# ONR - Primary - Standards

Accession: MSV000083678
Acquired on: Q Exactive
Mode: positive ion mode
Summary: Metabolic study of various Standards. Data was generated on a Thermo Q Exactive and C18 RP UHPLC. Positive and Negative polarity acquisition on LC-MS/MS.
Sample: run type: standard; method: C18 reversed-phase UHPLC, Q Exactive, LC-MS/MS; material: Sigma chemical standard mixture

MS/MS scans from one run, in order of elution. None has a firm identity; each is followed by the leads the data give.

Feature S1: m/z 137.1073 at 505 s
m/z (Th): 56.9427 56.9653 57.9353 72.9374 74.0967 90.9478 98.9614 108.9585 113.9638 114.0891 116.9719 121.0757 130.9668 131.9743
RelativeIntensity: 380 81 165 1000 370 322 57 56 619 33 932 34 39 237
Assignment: Composition C8H13N2+; not identified further. This scan alone may not settle the call. Much of the strong signal is not assigned to this ion.

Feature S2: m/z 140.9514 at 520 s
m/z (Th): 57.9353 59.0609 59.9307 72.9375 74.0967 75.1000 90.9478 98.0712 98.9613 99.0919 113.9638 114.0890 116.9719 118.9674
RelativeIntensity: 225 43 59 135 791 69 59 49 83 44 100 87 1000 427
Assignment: Likely inorganic or metal-containing ion. (p = 0.80)

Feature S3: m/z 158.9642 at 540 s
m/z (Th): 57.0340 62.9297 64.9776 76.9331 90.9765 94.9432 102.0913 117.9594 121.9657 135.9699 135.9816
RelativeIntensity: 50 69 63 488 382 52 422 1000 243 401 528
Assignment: Likely inorganic or metal-containing ion. (p = 0.80)

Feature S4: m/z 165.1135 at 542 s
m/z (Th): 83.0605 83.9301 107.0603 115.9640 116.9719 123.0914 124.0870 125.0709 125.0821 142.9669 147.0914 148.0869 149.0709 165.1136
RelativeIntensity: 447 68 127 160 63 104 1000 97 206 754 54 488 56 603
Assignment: Best ion formula, uncertain: C8H13N4+. (p = 0.80).
Peak assignments: 83.0605 = C4H7N2+ loss of C4H6N2; 107.0603 = C6H7N2+ loss of C2H6N2; 123.0914 = C7H11N2+ loss of CH2N2; 124.0870 = C6H10N3+ loss of C2H3N; 125.0821 = C5H9N4+ loss of C3H4; 148.0869 = C8H10N3+ loss of NH3; 165.1136 = precursor

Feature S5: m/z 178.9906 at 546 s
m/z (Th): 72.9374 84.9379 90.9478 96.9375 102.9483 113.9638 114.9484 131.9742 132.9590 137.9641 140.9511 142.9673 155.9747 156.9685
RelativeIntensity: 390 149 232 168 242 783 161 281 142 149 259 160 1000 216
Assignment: Likely inorganic or metal-containing ion. (p = 0.80)

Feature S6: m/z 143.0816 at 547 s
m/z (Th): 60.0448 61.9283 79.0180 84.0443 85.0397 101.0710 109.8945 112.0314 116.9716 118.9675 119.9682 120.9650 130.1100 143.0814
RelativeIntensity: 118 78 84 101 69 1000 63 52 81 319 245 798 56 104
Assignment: Best ion formula, uncertain: C6H11N2O2+. This spectrum alone may not be enough to confirm it.

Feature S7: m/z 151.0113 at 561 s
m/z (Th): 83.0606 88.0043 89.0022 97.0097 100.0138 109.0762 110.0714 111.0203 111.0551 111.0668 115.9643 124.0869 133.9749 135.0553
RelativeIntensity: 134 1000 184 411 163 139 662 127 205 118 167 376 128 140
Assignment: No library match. Formula: undetermined.

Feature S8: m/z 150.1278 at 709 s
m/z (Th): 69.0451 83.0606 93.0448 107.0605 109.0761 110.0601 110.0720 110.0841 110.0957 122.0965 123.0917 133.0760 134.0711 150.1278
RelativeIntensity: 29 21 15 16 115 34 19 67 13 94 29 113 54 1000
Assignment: Composition C10H16N+; not identified further.

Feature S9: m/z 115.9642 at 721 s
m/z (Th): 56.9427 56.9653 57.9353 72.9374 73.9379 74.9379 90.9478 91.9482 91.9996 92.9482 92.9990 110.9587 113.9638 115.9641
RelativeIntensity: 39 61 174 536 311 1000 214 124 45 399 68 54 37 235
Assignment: Likely inorganic or metal-containing ion. (p = 0.80)
